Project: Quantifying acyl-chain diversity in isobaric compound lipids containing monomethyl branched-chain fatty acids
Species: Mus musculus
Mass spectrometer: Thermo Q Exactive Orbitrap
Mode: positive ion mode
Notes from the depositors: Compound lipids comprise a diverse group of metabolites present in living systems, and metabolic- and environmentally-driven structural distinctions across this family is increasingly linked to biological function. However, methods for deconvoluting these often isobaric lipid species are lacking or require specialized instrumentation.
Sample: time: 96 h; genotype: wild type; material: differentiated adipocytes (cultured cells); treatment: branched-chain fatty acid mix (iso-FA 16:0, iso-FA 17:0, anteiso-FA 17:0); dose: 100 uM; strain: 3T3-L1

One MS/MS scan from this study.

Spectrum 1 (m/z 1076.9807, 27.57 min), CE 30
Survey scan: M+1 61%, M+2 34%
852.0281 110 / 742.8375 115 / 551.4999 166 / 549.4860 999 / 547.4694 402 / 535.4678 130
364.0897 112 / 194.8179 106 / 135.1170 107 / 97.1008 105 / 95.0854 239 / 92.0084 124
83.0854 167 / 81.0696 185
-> Small ions: 135.1170 C10H15+, 97.1008 C7H13+, 95.0854 C7H11+, 83.0854 C6H11+, 81.0696 C6H9+.
